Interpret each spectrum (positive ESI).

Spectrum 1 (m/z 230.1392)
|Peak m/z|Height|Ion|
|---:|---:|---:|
|230.1400|999|precursor|
|148.0866|111|C8H10N3+ (loss of C4H6N2)|
|189.1134|79|C10H13N4+ (loss of C2H3N)|
|149.0818|50|C7H9N4+ (loss of C5H7N)|
|188.0919|45||
|124.0869|44|C6H10N3+ (loss of C6H6N2)|
|190.1080|38||
|110.0714|37|C5H8N3+ (loss of C7H8N2)|
|58.0658|36|C3H8N+ (loss of C9H8N4)|
|187.0974|30|C10H11N4+ (loss of C2H5N)|
|122.0713|26|C6H8N3+ (loss of C6H8N2)|
|107.0603|21|C6H7N2+ (loss of C6H9N3)|
|136.0868|21|C7H10N3+ (loss of C5H6N2)|
|163.0970|20||
|109.0762|19|C6H9N2+ (loss of C6H7N3)|
|172.0863|18|C10H10N3+ (loss of C2H6N2)|
|214.1090|18|C11H12N5+ (loss of CH4)|
|134.0712|18|C7H8N3+ (loss of C5H8N2)|
|95.0607|17|C5H7N2+ (loss of C7H9N3)|
|81.0451|17|C4H5N2+ (loss of C8H11N3)|
|191.1158|17||
|173.0814|17||
|147.0661|17|C7H7N4+ (loss of C5H9N)|
|175.0979|16|C9H11N4+ (loss of C3H5N)|
|82.0657|16|C5H8N+ (loss of C7H8N4)|
|149.0699|16|C6H7N5+•|
|161.0818|16|C8H9N4+ (loss of C4H7N)|
|56.0503|15|C3H6N+ (loss of C9H10N4)|
Assignment: Tentative composition C12H16N5+. This ion alone may not settle the call. (p = 0.70). Retention 12.0 min.

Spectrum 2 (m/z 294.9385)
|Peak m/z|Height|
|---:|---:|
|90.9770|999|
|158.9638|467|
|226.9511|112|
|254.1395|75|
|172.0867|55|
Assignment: Likely inorganic or metal-containing ion. (p = 0.80). Retention 12.1 min.

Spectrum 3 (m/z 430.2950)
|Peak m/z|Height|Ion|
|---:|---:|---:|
|214.1070|999|C10H16NO4+|
|412.2838|870|C26H38NO3+ (loss of H2O)|
|90.9769|454||
|226.9509|286||
|170.1173|284|C9H16NO2+|
|158.9637|279||
|182.1174|257|C10H16NO2+|
|394.2732|189|C26H36NO2+ (loss of 2 H2O)|
|413.2866|148||
|358.2371|136|C22H32NO3+ (loss of C4H8O)|
|340.2272|126|C22H30NO2+ (loss of C4H10O2)|
|161.1324|106|C12H17+|
|311.2945|91||
|316.2262|75|C20H30NO2+ (loss of C6H10O2)|
|430.2918|74|precursor|
|163.1480|72|C12H19+|
|196.0964|68|C10H14NO3+|
|196.1331|58|C11H18NO2+|
|388.2835|56|C24H38NO3+ (loss of C2H2O)|
|384.2905|56|C25H38NO2+ (loss of CH2O2)|
|355.2133|55||
|225.1630|54||
|215.1104|51||
|213.1630|50||
|105.0703|48|C8H9+|
Assignment: Tentatively CCC(C)c1c(O)c(C(=O)C2C3C(C)CC(C)CC3C=CC2C2(C)OC2C)c(O)n1C or a related isomer (C26H39NO4, [M+H]+). (p = 0.67). Retention 12.0 min.
Structure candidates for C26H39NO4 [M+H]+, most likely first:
- CCC(C)c1c(O)c(C(=O)C2C3C(C)CC(C)CC3C=CC2C2(C)OC2C)c(O)n1C (27%)
- C=C(C(C)O)C1C=CC2CC(C)CC(C)C2C1C(O)=C1C(=O)C(C(C)CC)N(C)C1=O (8%)
- CC1=CC2CC(C)CC(C)C2C(C(=O)C2=C(O)C(C(C)C)N(C)C2=O)C1C1(C)OC1C (4%)
- not listed (61%)

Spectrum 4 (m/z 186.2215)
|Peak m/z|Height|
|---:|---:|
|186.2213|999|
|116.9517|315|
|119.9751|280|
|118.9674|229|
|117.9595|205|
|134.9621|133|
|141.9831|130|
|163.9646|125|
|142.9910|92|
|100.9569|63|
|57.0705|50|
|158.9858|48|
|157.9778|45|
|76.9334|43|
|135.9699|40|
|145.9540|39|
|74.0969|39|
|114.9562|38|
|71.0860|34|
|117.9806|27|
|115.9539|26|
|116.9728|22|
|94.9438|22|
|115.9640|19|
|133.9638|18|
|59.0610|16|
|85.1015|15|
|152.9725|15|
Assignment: Tentative composition C12H28N+. This spectrum alone may not be enough to confirm it. Much of the strong signal is not assigned to this ion. Retention 12.1 min.

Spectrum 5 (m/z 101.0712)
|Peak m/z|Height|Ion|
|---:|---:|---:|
|59.0610|999|C2H7N2+ (loss of C2H2O)|
|101.0712|100|precursor|
|56.0502|76|C3H6N+ (loss of CH3NO)|
|60.0450|75|C2H6NO+ (loss of C2H3N)|
|58.0658|53|C3H8N+ (loss of HNCO)|
|84.0812|44||
Assignment: Likely formula C4H8N2O ([M+H]+, ion C4H9N2O+). (p = 0.81). Retention 11.9 min.

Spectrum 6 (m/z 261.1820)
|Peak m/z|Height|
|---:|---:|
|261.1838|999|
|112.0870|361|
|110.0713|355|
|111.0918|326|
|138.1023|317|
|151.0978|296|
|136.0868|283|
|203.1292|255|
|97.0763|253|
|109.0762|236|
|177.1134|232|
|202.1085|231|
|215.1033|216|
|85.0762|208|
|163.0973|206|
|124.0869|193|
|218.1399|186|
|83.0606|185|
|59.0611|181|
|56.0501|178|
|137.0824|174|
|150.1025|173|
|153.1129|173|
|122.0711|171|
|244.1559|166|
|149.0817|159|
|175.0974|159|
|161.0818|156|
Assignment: Ranked ion formulas (unconfirmed): C13H21N6+ (95% of fragment height). Assuming C13H21N6+: peaks explained: 244.1559 C13H18N5+, 218.1399 C11H16N5+, 203.1292 C11H15N4+, 202.1085 C10H12N5+, 175.0974 C9H11N4+, 163.0973 C8H11N4+, 161.0818 C8H9N4+, 153.1129 C7H13N4+, 151.0978 C7H11N4+, 150.1025 C8H12N3+, 149.0817 C7H9N4+, 138.1023 C7H12N3+, 137.0824 C6H9N4+, 136.0868 C7H10N3+, 124.0869 C6H10N3+, 122.0711 C6H8N3+, 112.0870 C5H10N3+, 111.0918 C6H11N2+, 110.0713 C5H8N3+, 109.0762 C6H9N2+, 97.0763 C5H9N2+, 85.0762 C4H9N2+, 83.0606 C4H7N2+, 59.0611 C2H7N2+, 56.0501 C3H6N+. Precursor loses NH3 to 244.1559, C3H9N to 202.1085. Retention 11.8 min.

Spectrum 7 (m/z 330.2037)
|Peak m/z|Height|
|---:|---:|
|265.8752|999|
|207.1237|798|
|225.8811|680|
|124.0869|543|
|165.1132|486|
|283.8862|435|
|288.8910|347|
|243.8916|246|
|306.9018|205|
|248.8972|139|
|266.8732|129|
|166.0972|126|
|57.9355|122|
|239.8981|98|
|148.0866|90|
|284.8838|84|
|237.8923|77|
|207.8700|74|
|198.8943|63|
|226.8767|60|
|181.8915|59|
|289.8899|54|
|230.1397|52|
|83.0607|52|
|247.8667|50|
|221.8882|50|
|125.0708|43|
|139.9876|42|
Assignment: Fragments with one fitting formula: 166.0972 C8H12N3O+, 124.0869 C6H10N3+, 83.0607 C4H7N2+. Retention 12.1 min.

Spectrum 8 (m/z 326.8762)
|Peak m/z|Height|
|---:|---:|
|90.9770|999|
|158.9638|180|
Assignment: Likely inorganic or metal-containing ion. (p = 0.80). Retention 12.0 min.

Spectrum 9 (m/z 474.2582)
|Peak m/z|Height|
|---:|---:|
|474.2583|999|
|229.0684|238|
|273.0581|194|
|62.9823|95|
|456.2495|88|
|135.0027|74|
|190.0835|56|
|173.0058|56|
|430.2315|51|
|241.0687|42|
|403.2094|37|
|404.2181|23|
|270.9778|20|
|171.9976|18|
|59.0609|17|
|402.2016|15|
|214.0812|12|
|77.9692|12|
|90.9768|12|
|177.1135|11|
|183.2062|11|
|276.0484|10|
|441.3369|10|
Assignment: Precursor loses H2O to 456.2495. Fragments with one fitting formula: 59.0609 C2H7N2+. Retention 11.9 min.

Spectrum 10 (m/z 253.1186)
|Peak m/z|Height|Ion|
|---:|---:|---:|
|253.1191|999|precursor|
|184.8887|956||
|95.0859|379|C7H11+ (loss of C5H6N2O4)|
|212.0931|317|C10H14NO4+ (loss of C2H3N)|
|184.9793|313||
|81.0703|258|C6H9+ (loss of C6H8N2O4)|
|109.1015|230|C8H13+ (loss of C4H4N2O4)|
|226.1090|227||
|69.0705|220|C5H9+ (loss of C7H8N2O4)|
|57.0705|178|C4H9+ (loss of C8H8N2O4)|
|69.9640|174||
|83.0860|173|C6H11+ (loss of C6H6N2O4)|
|97.1014|147|C7H13+ (loss of C5H4N2O4)|
|185.0821|140|C9H13O4+ (loss of C3H4N2)|
|107.0584|138||
|211.0970|138|C11H15O4+ (loss of CH2N2)|
|110.0713|131||
|182.0368|127||
|111.0917|127|C6H11N2+ (loss of C6H6O4)|
|122.0708|122||
|112.0870|121||
|173.0816|120|C8H13O4+ (loss of C4H4N2)|
|97.0761|119|C5H9N2+ (loss of C7H8O4)|
|133.1009|115|C10H13+ (loss of C2H4N2O4)|
|171.0655|113|C8H11O4+ (loss of C4H6N2)|
|67.0549|113|C5H7+ (loss of C7H10N2O4)|
|135.1170|112|C10H15+ (loss of C2H2N2O4)|
|123.1170|110|C9H15+ (loss of C3H2N2O4)|
Assignment: Tentative composition C12H17N2O4+. This spectrum alone may not be enough to confirm it. (p = 0.55). Retention 11.5 min.

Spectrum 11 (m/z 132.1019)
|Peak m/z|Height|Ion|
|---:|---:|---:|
|86.0968|999|C5H12N+ (loss of CH2O2)|
|105.0450|75||
|132.1017|51|precursor|
|106.0529|50||
|69.0704|40|C5H9+ (loss of CH5NO2)|
Assignment: Tentatively Leucine, CC(C)CC(N)C(=O)O or a related isomer (C6H13NO2, [M+H]+). Likely class: Carboxylic acids and derivatives. This scan alone may not settle the call. (p = 0.51). Retention 11.5 min.
Structure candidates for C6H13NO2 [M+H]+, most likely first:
- Leucine, CC(C)CC(N)C(=O)O (51%)
- Isoleucine, CCC(C)C(N)C(=O)O (8%)
- not listed (41%)

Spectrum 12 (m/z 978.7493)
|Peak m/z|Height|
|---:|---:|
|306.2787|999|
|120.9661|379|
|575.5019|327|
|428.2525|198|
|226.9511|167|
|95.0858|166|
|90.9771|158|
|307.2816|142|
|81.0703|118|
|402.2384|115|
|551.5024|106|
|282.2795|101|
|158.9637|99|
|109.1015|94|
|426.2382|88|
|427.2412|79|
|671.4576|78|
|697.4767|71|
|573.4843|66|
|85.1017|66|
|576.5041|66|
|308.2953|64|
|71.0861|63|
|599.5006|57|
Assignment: Fragments with one fitting formula: 109.1015 C8H13+, 95.0858 C7H11+, 85.1017 C6H13+, 81.0703 C6H9+, 71.0861 C5H11+. Retention 12.1 min.

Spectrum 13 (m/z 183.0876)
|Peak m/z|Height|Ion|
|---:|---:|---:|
|101.0348|999|C3H5N2O2+ (loss of C4H6N2)|
|113.9637|367||
|83.0244|140|C3H3N2O+ (loss of C4H8N2O)|
|183.0877|121|precursor|
|141.9585|113||
|154.9900|91||
|131.9742|80||
|159.9690|71||
|138.1024|66||
|141.9830|65||
|141.0766|65|C5H9N4O+ (loss of C2H2O)|
|72.9376|64||
|112.0872|60|C5H10N3+ (loss of C2HNO2)|
|97.0763|57|C5H9N2+ (loss of C2H2N2O2)|
|118.9674|56||
|124.0870|52|C6H10N3+ (loss of CHNO2)|
|99.0555|51|C4H7N2O+ (loss of C3H4N2O)|
|113.0823|48|C4H9N4+ (loss of C3H2O2)|
|111.0918|44|C6H11N2+ (loss of CN2O2)|
|112.0506|44|C4H6N3O+ (loss of C3H5NO)|
Assignment: Tentative composition C7H11N4O2+. (p = 0.56). Retention 11.8 min.

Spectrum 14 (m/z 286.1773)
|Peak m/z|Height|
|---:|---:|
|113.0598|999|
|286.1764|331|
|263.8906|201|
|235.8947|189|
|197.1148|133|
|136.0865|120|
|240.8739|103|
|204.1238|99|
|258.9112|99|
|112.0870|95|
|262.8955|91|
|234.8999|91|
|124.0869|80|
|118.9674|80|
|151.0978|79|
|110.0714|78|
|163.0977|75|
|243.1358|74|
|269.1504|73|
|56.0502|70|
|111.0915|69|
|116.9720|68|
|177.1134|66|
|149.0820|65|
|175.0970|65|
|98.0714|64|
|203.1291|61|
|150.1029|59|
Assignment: Ranked ion formulas (unconfirmed): C13H24N3O4+ (48% of fragment height). Fragments with one fitting formula: 150.1029 C8H12N3+, 136.0865 C7H10N3+, 124.0869 C6H10N3+, 113.0598 C6H9O2+, 112.0870 C5H10N3+, 111.0915 C6H11N2+, 110.0714 C5H8N3+, 98.0714 C4H8N3+, 56.0502 C3H6N+. Retention 11.7 min.

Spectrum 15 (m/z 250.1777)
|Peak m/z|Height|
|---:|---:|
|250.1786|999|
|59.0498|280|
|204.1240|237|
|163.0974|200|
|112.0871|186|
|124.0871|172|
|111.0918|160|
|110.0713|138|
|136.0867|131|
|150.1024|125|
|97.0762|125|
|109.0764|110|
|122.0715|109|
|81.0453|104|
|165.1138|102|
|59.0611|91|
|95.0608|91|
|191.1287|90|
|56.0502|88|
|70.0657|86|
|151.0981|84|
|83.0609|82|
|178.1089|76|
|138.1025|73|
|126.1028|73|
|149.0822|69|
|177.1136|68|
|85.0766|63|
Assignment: Fragments with one fitting formula: 165.1138 C8H13N4+, 151.0981 C7H11N4+, 85.0766 C4H9N2+, 70.0657 C4H8N+, 59.0611 C2H7N2+, 59.0498 C3H7O+, 56.0502 C3H6N+. Retention 11.9 min.

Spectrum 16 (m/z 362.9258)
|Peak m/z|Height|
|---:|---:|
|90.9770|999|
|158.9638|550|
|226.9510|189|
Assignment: Likely salt cluster ion: C5H5O10Na6+. (p = 0.94). Retention 11.6 min.

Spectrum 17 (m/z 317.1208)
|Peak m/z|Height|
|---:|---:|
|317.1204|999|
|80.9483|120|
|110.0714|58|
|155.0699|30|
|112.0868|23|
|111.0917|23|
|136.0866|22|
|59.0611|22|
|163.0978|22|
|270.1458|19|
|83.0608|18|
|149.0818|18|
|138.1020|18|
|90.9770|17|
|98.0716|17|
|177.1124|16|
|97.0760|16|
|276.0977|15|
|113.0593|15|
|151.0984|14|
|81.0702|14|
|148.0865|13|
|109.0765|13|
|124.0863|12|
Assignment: Fragments with one fitting formula: 148.0865 C8H10N3+, 138.1020 C7H12N3+, 136.0866 C7H10N3+, 112.0868 C5H10N3+, 111.0917 C6H11N2+, 110.0714 C5H8N3+, 109.0765 C6H9N2+, 97.0760 C5H9N2+, 83.0608 C4H7N2+, 81.0702 C6H9+, 59.0611 C2H7N2+. Retention 11.9 min.

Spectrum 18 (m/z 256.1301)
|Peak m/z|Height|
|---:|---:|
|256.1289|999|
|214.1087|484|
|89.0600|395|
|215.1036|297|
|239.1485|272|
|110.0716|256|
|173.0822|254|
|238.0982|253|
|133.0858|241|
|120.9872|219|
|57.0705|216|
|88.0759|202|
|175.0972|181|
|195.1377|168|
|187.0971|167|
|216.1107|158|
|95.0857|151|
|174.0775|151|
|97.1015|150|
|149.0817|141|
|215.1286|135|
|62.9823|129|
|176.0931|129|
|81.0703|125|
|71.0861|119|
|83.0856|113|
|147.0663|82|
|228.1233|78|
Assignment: Precursor loses C6H10O4 to 110.0716. Fragments with one fitting formula: 97.1015 C7H13+, 95.0857 C7H11+, 89.0600 C4H9O2+, 88.0759 C4H10NO+, 83.0856 C6H11+, 81.0703 C6H9+, 71.0861 C5H11+, 57.0705 C4H9+. Retention 12.0 min.

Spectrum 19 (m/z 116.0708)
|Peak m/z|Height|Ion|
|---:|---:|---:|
|70.0657|999|C4H8N+ (loss of CH2O2)|
|116.0707|267|precursor|
|75.0558|149||
|74.0242|99|C2H4NO2+ (loss of C3H6)|
|72.0813|97|C4H10N+ (loss of CO2)|
|73.0766|82||
|88.0761|72|C4H10NO+ (loss of CO)|
|58.0658|68|C3H8N+ (loss of C2H2O2)|
|59.0611|66||
|74.0605|61|C3H8NO+ (loss of C2H2O)|
|60.0450|56|C2H6NO+ (loss of C3H4O)|
|69.0705|55||
|59.0373|53||
|56.0502|51|C3H6N+ (loss of C2H4O2)|
|74.0480|47||
|82.0530|46||
|98.0605|46|C5H8NO+ (loss of H2O)|
|73.0402|42||
Assignment: Tentatively Proline, O=C(O)C1CCCN1 (C5H9NO2, [M+H]+). (p = 0.64). Retention 11.6 min.
Structure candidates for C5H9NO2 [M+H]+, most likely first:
- Proline, O=C(O)C1CCCN1 (64%)
- 2-(prop-1-enylamino)acetic acid, CC=CNCC(=O)O (5%)
- not listed (31%)

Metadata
Instrument: Q Exactive
Method: C18 positive ESI Q Exactive Plus
Run type: standard
Dataset: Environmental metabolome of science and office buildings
